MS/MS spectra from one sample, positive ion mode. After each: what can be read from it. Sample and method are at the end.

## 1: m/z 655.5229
strong (>30%): 145.0608 [C5H9N2O3+] 106.0499 [C3H8NO3+] 251.2369 [C17H31O+] 308.2577 [C19H34NO2+]
medium (5-30%): 280.2630 [C18H34NO+] 395.2905 [C22H39N2O4+] 60.0448 [C2H6NO+] 413.3015 [C22H41N2O5+] 237.2212 [C16H29O+] 83.0857 [C6H11+] 95.0856 [C7H11+] 81.0700 [C6H9+] 97.1013 [C7H13+] 294.2420 [C18H32NO2+] 326.2683 [C19H36NO3+] 121.1011 69.0703 [C5H9+] 116.0341 [C4H6NO3+] 57.0704 [C4H9+] 135.1168 67.0546 [C5H7+] 109.1012 [C8H13+] 111.1168 [C8H15+] 71.0858 [C5H11+] 266.2477 [C17H32NO+] 381.2740 [C21H37N2O4+] 339.2904 [C21H39O3+] 399.2871 [C21H39N2O5+]
Call: Ion C37H71N2O7+, likely [M+H]+ of C37H70N2O7; structure open. (p = 0.98). Retention time: 7.1 min.
Chance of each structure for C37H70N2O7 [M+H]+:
- CC(C)CCCCCCCCCCCC(=O)OC(CCCCCCCCCCCC(C)C)CC(=O)NCC(=O)NC(CO)C(=O)O 0.30
- NAGlySer 15:0/17:0, CCCCCCCCCCCCCCC(=O)OC(CCCCCCCC)CCCCCCCC(=O)NCC(=O)NC(CO)C(=O)O 0.03
- none of these 0.67

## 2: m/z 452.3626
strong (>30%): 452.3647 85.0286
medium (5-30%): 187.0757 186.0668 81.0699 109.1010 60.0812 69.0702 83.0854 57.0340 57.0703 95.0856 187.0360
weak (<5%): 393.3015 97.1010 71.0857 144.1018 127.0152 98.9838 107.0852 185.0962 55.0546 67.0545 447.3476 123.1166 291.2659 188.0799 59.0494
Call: Low-mass fragments fit 109.1010 C8H13+, 95.0856 C7H11+, 85.0286 C4H5O2+, 83.0854 C6H11+, 81.0699 C6H9+, 69.0702 C5H9+, 60.0812 C3H10N+, 57.0703 C4H9+, 57.0340 C3H5O+. Often a marker: 85.0286 (the acylcarnitine marker); isomers are possible. Retention time: 7.1 min.

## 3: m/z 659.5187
strong (>30%): 659.5213 [C39H72NaO6+ precursor]
medium (5-30%): 81.0702 [C6H9+] 160.0426 122.0270 95.0855 [C7H11+] 358.2413 109.1013 [C8H13+] 69.0703 [C5H9+] 326.2696 107.0855 [C8H11+] 121.1009 135.1169 97.1013 [C7H13+] 123.1165 [C9H15+]
weak (<5%): 93.0700 [C7H9+] 357.2810 [C24H37O2+] 358.2827 149.1325 [C11H17+] 133.1010 [C10H13+] 67.0546 [C5H7+] 83.0858 [C6H11+] 375.2520 [C21H36NaO4+] 79.0544 [C6H7+] 147.1167 [C11H15+] 321.2418 74.0969 161.1328 [C12H17+] 55.0548 [C4H7+]
Call: Tentative composition C39H72NaO6+. Retention time: 7.1 min.

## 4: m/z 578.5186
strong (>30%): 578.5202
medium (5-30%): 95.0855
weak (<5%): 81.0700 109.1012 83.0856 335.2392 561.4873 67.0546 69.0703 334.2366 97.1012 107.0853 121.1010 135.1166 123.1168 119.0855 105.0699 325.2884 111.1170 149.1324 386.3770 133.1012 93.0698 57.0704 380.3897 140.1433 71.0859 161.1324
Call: Low-mass fragments fit 161.1324 C12H17+, 149.1324 C11H17+, 140.1433 C9H18N+, 133.1012 C10H13+, 123.1168 C9H15+, 119.0855 C9H11+, 111.1170 C8H15+, 109.1012 C8H13+, 107.0853 C8H11+, 105.0699 C8H9+, 97.1012 C7H13+, 95.0855 C7H11+, 93.0698 C7H9+, 83.0856 C6H11+, 81.0700 C6H9+, 71.0859 C5H11+, 69.0703 C5H9+, 67.0546 C5H7+, 57.0704 C4H9+. Retention time: 7.1 min.

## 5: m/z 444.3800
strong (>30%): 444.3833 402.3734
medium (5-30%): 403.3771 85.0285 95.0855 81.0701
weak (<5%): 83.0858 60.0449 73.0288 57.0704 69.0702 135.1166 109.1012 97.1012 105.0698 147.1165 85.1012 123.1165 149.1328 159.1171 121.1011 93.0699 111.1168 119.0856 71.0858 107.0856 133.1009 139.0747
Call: Low-mass fragments fit 159.1171 C12H15+, 149.1328 C11H17+, 147.1165 C11H15+, 133.1009 C10H13+, 123.1165 C9H15+, 119.0856 C9H11+, 111.1168 C8H15+, 109.1012 C8H13+, 107.0856 C8H11+, 105.0698 C8H9+, 97.1012 C7H13+, 95.0855 C7H11+, 93.0699 C7H9+, 85.1012 C6H13+, 85.0285 C4H5O2+, 83.0858 C6H11+, 81.0701 C6H9+, 73.0288 C3H5O2+, 71.0858 C5H11+, 69.0702 C5H9+, 60.0449 C2H6NO+, 57.0704 C4H9+. Candidate ion formulas, none certain: C24H50N3O4+, score 0.16. Retention time: 7.1 min.

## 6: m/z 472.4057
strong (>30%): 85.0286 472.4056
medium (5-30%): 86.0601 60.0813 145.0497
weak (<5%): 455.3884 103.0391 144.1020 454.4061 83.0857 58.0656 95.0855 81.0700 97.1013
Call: Low-mass fragments fit 86.0601 C4H8NO+, 85.0286 C4H5O2+, 60.0813 C3H10N+. Often a marker: 85.0286 (the acylcarnitine marker); isomers are possible. Retention time: 7.1 min.

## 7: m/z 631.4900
strong (>30%): 631.4907 [C37H68NaO6+ precursor] 319.2242 [C18H32NaO3+]
medium (5-30%): 375.2504 [C21H36NaO4+] 318.1750 317.1720 [C17H26NaO4+] 95.0856 [C7H11+] 109.1011 [C8H13+] 319.1849 81.0700 [C6H9+] 57.0704 [C4H9+]
weak (<5%): 572.4642 121.1010 193.1199 [C10H18NaO2+] 69.0701 [C5H9+] 97.1013 [C7H13+] 83.0857 [C6H11+] 145.1009 [C11H13+] 71.0860 [C5H11+] 107.0856 [C8H11+] 67.0545 [C5H7+] 313.2720 [C19H37O3+] 264.2695 85.1011 [C6H13+] 149.1324 [C11H17+] 135.1163 105.0703 [C8H9+] 163.1465 123.1165 [C9H15+]
Call: Tentative composition C37H68NaO6+. Retention time: 7.1 min.

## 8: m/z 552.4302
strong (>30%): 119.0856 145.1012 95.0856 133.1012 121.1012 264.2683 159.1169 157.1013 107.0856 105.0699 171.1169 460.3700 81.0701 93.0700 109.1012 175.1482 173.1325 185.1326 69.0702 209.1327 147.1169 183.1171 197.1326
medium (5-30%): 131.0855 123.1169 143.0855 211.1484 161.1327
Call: Low-mass fragments fit 173.1325 C13H17+, 171.1169 C13H15+, 161.1327 C12H17+, 159.1169 C12H15+, 157.1013 C12H13+, 147.1169 C11H15+, 145.1012 C11H13+, 143.0855 C11H11+, 133.1012 C10H13+, 131.0855 C10H11+, 123.1169 C9H15+, 119.0856 C9H11+, 109.1012 C8H13+, 107.0856 C8H11+, 105.0699 C8H9+, 95.0856 C7H11+, 93.0700 C7H9+, 81.0701 C6H9+, 69.0702 C5H9+. Retention time: 7.2 min.

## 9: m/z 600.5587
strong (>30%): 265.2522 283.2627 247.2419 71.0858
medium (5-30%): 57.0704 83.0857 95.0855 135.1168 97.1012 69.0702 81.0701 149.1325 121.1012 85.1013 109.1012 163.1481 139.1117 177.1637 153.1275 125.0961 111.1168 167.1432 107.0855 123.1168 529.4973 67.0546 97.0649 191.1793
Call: Low-mass fragments fit 163.1481 C12H19+, 149.1325 C11H17+, 123.1168 C9H15+, 111.1168 C8H15+, 109.1012 C8H13+, 107.0855 C8H11+, 97.1012 C7H13+, 95.0855 C7H11+, 85.1013 C6H13+, 83.0857 C6H11+, 81.0701 C6H9+, 71.0858 C5H11+, 69.0702 C5H9+, 67.0546 C5H7+, 57.0704 C4H9+. Candidate ion formulas, none certain: C36H74NO5+, score 0.47. Retention time: 7.2 min.

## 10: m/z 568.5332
strong (>30%): 264.2683 [C18H34N+]
medium (5-30%): 550.5195 [C35H68NO3+ (H2O lost)] 252.2684 [C17H34N+] 99.0441 [C5H7O2+] 81.0701 [C6H9+] 95.0855 [C7H11+] 282.2785 [C18H36NO+] 193.1225 [C12H17O2+] 211.1329 [C12H19O3+] 267.2317 [C17H31O2+] 266.2834 [C18H36N+] 532.5090 [C35H66NO2+ (2 H2O lost)] 83.0857 [C6H11+] 175.1117 [C12H15O+] 109.1012 [C8H13+] 133.1011 [C10H13+] 69.0703 [C5H9+] 284.2942 [C18H38NO+] 265.2729 67.0546 [C5H7+] 60.0449 [C2H6NO+]
weak (<5%): 97.1012 [C7H13+] 101.0597 [C5H9O2+] 57.0704 [C4H9+] 121.1011 85.0649 [C5H9O+] 55.0548 [C4H7+] 82.0652
Call: Ion C35H70NO4+, likely [M+H]+ of C35H69NO4; structure open. (p = 0.99). Retention time: 7.2 min.

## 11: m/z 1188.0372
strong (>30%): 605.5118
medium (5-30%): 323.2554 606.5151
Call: Tentative composition C72H140NaO10+. This ion alone may not settle the call. Some main peaks are unassigned, so the spectrum may be mixed. Retention time: 7.2 min.

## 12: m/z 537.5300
strong (>30%): 282.2786 [C18H36NO+] 281.2947 [C18H37N2+]
medium (5-30%): 299.3050 [C18H39N2O+] 262.2525 [C18H32N+] 283.2823 537.5336 [C34H69N2O2+ precursor] 95.0857 [C7H11+]
weak (<5%): 264.2686 [C18H34N+] 81.0701 263.2553 119.0857 133.1013 86.0964 520.5076 121.1011 109.1014 105.0699 99.0440 254.2479 69.0701 93.0700 83.0856
Call: [M+H]+ of C34H68N2O2; probably N-[2-(hexadecanoylamino)ethyl]hexadecanamide, CCCCCCCCCCCCCCCC(=O)NCCNC(=O)CCCCCCCCCCCCCCC or a near isomer. Likely class: Fatty Acyls. (p = 0.71). Retention time: 7.2 min.
Chance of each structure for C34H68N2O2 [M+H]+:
- N-[2-(hexadecanoylamino)ethyl]hexadecanamide, CCCCCCCCCCCCCCCC(=O)NCCNC(=O)CCCCCCCCCCCCCCC 0.71
- none of these 0.29

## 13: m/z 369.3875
strong (>30%): 86.0965 [C5H12N+] 369.3847 [C23H49N2O+ precursor]
medium (5-30%): 309.2780 352.3574 [C23H46NO+ (NH3 lost)] 187.1228 310.2812 103.1229 [C5H15N2+] 95.0856 [C7H11+] 81.0700 [C6H9+] 109.1012 [C8H13+] 69.0703 [C5H9+] 57.0704 [C4H9+] 135.1167 147.1168 [C11H15+] 71.0859 [C5H11+]
weak (<5%): 161.1326 [C12H17+] 173.1073 83.0857 [C6H11+] 97.1012 85.1013 123.1171 121.1012 175.1481 100.0757 67.0545 107.0854 353.3620 87.0999
Call: Ion C23H49N2O+, likely [M+H]+ of C23H48N2O; structure open. (p = 0.73). Retention time: 7.2 min.

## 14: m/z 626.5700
strong (>30%): 265.2525 [C18H33O+] 283.2628 [C18H35O2+] 247.2422 [C18H31+]
medium (5-30%): 95.0856 [C7H11+] 57.0704 [C4H9+] 71.0859 [C5H11+] 135.1170 81.0700 [C6H9+] 97.1012 [C7H13+] 121.1011 85.1013 [C6H13+] 69.0703 [C5H9+] 83.0857 [C6H11+] 149.1324 [C11H17+] 109.1012 [C8H13+] 529.4998 [C36H65O2+ (C2H11NO3 lost)] 153.1278 [C10H17O+] 123.1170 [C9H15+] 139.1116 [C9H15O+] 111.1167 [C8H15+] 163.1481 [C12H19+] 157.1220 [C9H17O2+] 171.1378 [C10H19O2+] 57.0340 [C3H5O+] 125.0963 [C8H13O+] 67.0546 [C5H7+] 177.1641 [C13H21+] 191.1797 [C14H23+]
Call: Tentative composition C38H76NO5+. Retention time: 7.2 min.

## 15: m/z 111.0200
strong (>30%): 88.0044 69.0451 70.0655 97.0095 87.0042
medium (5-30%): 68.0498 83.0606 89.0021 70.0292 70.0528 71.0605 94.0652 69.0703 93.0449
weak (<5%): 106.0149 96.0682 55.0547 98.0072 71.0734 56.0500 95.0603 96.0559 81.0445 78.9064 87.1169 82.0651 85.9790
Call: Unassigned. Retention time: 7.2 min.

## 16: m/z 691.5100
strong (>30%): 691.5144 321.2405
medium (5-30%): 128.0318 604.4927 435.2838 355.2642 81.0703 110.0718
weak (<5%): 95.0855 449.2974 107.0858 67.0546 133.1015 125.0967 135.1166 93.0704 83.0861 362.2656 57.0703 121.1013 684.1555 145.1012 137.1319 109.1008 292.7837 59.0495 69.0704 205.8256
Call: Low-mass fragments fit 145.1012 C11H13+, 133.1015 C10H13+, 125.0967 C8H13O+, 109.1008 C8H13+, 107.0858 C8H11+, 95.0855 C7H11+, 93.0704 C7H9+, 83.0861 C6H11+, 81.0703 C6H9+, 69.0704 C5H9+, 67.0546 C5H7+, 59.0495 C3H7O+, 57.0703 C4H9+. Retention time: 7.2 min.

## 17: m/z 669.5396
strong (>30%): 145.0609 [C5H9N2O3+] 385.2351 [C19H33N2O6+] 106.0499 [C3H8NO3+] 308.2578 [C19H34NO2+] 280.2625 [C18H34NO+] 95.0856 [C7H11+] 322.2738 [C20H36NO2+]
medium (5-30%): 97.1012 [C7H13+] 83.0858 [C6H11+] 81.0702 [C6H9+] 60.0449 [C2H6NO+] 233.2263 [C17H29+] 395.2915 [C22H39N2O4+] 121.1013 135.1171 294.2774 [C19H36NO+] 109.1012 [C8H13+] 123.1168 [C9H15+] 111.1167 [C8H15+] 116.0344 [C4H6NO3+] 413.3019 [C22H41N2O5+] 57.0704 [C4H9+] 69.0702 [C5H9+] 251.2367 [C17H31O+] 137.1325 [C10H17+] 326.2697 [C19H36NO3+] 409.3064 [C23H41N2O4+] 107.0852 [C8H11+]
Call: Ion C38H73N2O7+, likely [M+H]+ of C38H72N2O7; structure open. Likely class: Carboxylic acids and derivatives. (p = 0.98). Retention time: 7.2 min.
Chance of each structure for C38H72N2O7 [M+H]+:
- CC(C)CCCCCCCCCCCCC(=O)OC(CCCCCCCCCCCC(C)C)CC(=O)NCC(=O)NC(CO)C(=O)O (in silico) 0.07
- CCCCCCCCCCCCCCC(=O)OC(CCCCCCCCC)CCCCCCCC(=O)NCC(=O)NC(CO)C(=O)O 0.03
- CC(C)CCCCCCCCCCCCC(CC(=O)NCC(=O)NC(CO)C(=O)O)OC(=O)CCCCCCCCCCCC(C)C (in silico) 0.03
- none of these 0.87

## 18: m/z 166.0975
strong (>30%): 124.0870 [C6H10N3+ (C2H2O lost)] 125.0822 122.0713 [C6H8N3+ (C2H4O lost)] 166.0976 [C8H12N3O+ precursor]
medium (5-30%): 83.0607 [C4H7N2+ (C4H5NO lost)] 107.0603 [C6H7N2+ (C2H5NO lost)] 148.0872 [C8H10N3+ (H2O lost)] 120.0808
weak (<5%): 123.0919 59.0609 84.0444 149.0821 123.0665 81.0450 138.1020
Call: Ion C8H12N3O+, likely [M+H]+ of C8H11N3O; structure open. (p = 0.87). Retention time: 7.3 min.
Chance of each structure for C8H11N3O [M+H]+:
- N-[(2-methylpyrimidin-4-yl)methyl]acetamide, CC(=O)NCc1ccnc(C)n1 0.05
- CC(=O)Cc1cnc(C)nc1N (in silico) 0.05
- Cc1ncc(CCC=O)c(N)n1 (in silico) 0.03
- none of these 0.87

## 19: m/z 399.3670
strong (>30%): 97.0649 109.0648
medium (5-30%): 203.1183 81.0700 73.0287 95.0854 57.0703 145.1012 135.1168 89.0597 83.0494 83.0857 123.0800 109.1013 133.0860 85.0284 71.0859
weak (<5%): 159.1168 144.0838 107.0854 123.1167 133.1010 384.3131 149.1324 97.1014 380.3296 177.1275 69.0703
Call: Low-mass fragments fit 145.1012 C11H13+, 109.1013 C8H13+, 95.0854 C7H11+, 89.0597 C4H9O2+, 85.0284 C4H5O2+, 83.0857 C6H11+, 81.0700 C6H9+, 73.0287 C3H5O2+, 71.0859 C5H11+, 57.0703 C4H9+. Candidate ion formulas, none certain: C22H47N4O2+, score 0.38. Retention time: 7.3 min.

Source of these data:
Species: Homo sapiens
Acquired on: Q Exactive
This injection: method: C18 positive ESI, Q Exactive; extract: ethanol-water (9:1); clinical group: healthy; material: feces
Study: Amerindians UrbanizationGradient
MassIVE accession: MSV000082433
